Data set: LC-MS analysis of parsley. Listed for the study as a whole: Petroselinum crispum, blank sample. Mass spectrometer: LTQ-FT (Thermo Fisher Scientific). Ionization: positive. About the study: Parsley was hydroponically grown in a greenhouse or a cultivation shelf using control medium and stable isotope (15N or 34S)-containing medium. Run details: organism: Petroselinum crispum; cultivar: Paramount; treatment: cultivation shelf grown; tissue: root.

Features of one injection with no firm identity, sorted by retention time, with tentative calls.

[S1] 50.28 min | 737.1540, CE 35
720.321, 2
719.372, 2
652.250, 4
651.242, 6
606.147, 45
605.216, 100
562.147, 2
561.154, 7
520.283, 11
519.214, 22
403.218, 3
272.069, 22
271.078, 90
Formula candidates: C35H39BrNaO11+ 0.08.

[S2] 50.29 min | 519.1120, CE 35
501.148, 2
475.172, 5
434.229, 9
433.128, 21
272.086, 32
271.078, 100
Ion formula probably C24H23O13+. This scan alone may not settle the call. Some main peaks are unassigned, so the spectrum may be mixed.

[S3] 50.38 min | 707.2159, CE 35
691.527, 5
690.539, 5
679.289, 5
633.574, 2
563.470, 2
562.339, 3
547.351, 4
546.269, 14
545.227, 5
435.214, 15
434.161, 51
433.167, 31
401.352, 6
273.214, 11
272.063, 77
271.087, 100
Ion formula probably C33H39O17+. This scan alone may not settle the call.

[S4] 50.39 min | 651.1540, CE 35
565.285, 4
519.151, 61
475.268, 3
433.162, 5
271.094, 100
Formula candidates: C33H33O10P2+ 0.16.

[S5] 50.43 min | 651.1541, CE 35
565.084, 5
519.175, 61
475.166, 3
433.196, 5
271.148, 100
Formula candidates: C23H32N4O16P+ 0.10.

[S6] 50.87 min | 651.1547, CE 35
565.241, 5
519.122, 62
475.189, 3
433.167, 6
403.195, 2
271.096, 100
Ion formula C29H31O17+; adduct and structure open. This scan alone may not settle the call.
Annotated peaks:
- 271.096 C16H15O4+

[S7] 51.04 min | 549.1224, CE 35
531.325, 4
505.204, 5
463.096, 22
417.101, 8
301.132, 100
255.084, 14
Ion formula probably C25H25O14+. This scan alone may not settle the call. Some main peaks are unassigned, so the spectrum may be mixed.

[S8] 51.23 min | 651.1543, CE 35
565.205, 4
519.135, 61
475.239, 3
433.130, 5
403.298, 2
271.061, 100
Ion formula C29H31O17+; adduct and structure open. This scan alone may not settle the call.

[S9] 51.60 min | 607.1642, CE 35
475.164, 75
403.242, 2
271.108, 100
Ion formula probably C28H31O15+. This scan alone may not settle the call. Some main peaks are unassigned, so the spectrum may be mixed.

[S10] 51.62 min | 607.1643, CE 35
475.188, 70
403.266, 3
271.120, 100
Ion formula probably C28H31O15+. This scan alone may not settle the call.

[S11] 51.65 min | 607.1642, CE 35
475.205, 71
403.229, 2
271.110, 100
Ion formula probably C28H31O15+. This scan alone may not settle the call.

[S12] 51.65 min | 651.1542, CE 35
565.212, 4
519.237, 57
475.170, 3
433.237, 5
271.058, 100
Ion formula C29H31O17+; adduct and structure open. This scan alone may not settle the call.

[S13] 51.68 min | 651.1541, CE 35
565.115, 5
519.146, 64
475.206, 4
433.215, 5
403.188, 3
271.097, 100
Ion formula C29H31O17+; adduct and structure open. This scan alone may not settle the call.
Annotated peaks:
- 271.097 C16H15O4+

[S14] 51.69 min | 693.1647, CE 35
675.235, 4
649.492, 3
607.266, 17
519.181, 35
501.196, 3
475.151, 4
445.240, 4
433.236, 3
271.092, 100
No annotation.

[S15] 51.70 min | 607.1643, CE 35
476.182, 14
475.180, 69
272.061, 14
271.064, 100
Ion formula probably C28H31O15+. This scan alone may not settle the call.

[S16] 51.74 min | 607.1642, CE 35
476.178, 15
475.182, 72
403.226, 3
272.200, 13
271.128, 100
Ion formula probably C28H31O15+. This scan alone may not settle the call. Some main peaks are unassigned, so the spectrum may be mixed.

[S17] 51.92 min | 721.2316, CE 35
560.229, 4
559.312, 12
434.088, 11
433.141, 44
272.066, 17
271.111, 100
Formula candidates: C30H47N2O12P2S+ 0.62.

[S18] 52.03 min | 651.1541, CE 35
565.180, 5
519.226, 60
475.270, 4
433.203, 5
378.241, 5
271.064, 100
Ion formula C29H31O17+; adduct and structure open. This scan alone may not settle the call.

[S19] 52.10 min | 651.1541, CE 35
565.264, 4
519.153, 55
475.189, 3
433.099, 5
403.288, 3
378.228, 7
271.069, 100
Ion formula C29H31O17+; adduct and structure open. This scan alone may not settle the call. Some main peaks are unassigned, so the spectrum may be mixed.
